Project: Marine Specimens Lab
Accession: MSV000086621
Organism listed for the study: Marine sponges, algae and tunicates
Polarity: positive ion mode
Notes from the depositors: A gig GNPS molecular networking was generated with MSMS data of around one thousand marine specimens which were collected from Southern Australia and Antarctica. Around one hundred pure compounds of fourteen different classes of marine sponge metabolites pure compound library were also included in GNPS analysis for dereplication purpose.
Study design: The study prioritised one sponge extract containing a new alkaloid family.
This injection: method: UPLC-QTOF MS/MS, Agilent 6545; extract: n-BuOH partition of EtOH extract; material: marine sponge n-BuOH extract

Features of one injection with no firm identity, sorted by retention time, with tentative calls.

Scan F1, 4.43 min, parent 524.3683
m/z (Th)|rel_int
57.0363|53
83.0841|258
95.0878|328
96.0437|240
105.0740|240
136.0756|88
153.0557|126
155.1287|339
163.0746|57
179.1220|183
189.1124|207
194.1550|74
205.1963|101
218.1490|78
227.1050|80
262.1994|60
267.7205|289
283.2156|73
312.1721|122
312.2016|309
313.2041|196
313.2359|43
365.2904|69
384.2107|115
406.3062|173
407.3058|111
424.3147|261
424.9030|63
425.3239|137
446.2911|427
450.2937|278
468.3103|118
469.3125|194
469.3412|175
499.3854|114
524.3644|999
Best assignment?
Losses from the precursor: C4H8 to 468.3103. Fragments with one fitting formula: 83.0841 C6H11+.

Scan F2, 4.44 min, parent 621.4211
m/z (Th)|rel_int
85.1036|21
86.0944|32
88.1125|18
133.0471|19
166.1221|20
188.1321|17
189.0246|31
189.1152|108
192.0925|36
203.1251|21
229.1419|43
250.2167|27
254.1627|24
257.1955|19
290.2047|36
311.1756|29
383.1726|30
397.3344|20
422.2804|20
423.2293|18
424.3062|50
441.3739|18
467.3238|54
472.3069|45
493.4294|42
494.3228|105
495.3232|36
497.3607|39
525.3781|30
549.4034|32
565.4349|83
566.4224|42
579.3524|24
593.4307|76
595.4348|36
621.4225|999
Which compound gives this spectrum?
Losses from the precursor: CO to 593.4307. Fragments with one fitting formula: 88.1125 C5H14N+.

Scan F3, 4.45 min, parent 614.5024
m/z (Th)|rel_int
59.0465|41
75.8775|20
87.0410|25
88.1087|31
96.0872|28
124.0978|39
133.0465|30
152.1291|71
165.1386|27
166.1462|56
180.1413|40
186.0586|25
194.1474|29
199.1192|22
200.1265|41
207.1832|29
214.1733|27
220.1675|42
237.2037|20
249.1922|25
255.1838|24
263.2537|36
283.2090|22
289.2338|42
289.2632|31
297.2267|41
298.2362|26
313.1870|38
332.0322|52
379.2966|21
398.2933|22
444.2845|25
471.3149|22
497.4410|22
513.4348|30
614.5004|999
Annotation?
Fragments with one fitting formula: 165.1386 C10H17N2+.

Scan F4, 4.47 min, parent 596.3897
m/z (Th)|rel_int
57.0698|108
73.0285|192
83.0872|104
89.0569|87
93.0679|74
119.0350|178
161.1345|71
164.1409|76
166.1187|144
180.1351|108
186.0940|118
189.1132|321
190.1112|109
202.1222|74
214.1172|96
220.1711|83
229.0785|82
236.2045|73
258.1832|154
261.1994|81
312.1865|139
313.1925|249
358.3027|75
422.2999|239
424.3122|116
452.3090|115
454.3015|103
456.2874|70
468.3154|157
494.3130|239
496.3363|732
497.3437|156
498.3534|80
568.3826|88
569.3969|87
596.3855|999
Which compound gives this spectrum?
Fragments with one fitting formula: 73.0285 C3H5O2+, 57.0698 C4H9+.

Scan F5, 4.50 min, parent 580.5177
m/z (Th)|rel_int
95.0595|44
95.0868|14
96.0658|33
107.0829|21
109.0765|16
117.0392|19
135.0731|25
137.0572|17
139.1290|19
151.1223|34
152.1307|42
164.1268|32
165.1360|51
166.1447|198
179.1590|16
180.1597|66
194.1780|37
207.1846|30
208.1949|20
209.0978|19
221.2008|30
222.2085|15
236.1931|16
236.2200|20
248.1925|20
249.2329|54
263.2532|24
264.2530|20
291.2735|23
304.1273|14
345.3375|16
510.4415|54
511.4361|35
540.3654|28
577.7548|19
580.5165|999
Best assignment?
Fragments with one fitting formula: 164.1268 C7H18NO3+, 109.0765 C6H9N2+, 95.0868 C7H11+.

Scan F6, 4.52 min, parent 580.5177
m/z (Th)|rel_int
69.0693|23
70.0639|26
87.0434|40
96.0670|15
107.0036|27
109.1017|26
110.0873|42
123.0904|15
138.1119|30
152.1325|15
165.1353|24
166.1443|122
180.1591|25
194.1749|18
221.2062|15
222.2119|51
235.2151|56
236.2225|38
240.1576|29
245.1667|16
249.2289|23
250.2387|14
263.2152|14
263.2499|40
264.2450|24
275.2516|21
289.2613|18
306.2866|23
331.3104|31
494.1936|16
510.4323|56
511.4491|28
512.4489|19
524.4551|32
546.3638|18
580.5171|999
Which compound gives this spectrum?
Losses from the precursor: C4H8 to 524.4551. Fragments with one fitting formula: 109.1017 C8H13+, 87.0434 C4H7O2+, 70.0639 C4H8N+, 69.0693 C5H9+.

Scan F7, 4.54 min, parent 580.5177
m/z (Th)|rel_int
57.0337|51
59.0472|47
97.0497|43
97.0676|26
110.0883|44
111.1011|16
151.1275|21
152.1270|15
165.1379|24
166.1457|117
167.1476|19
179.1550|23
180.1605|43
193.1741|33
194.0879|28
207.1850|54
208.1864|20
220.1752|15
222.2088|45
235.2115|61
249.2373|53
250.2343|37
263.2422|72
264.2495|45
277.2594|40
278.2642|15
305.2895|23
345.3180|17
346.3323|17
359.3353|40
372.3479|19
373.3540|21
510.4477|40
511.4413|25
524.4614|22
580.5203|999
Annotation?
Fragments with one fitting formula: 97.0497 C3H5N4+, 57.0337 C3H5O+.

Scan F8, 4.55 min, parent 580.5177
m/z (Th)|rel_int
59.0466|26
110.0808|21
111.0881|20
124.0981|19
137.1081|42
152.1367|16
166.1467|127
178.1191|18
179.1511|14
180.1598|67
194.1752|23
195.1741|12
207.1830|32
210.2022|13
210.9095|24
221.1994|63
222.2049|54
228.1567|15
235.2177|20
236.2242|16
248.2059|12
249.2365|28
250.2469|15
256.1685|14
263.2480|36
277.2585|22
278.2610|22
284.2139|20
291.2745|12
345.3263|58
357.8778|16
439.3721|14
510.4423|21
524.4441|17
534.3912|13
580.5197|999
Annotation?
Fragments with one fitting formula: 137.1081 C8H13N2+.
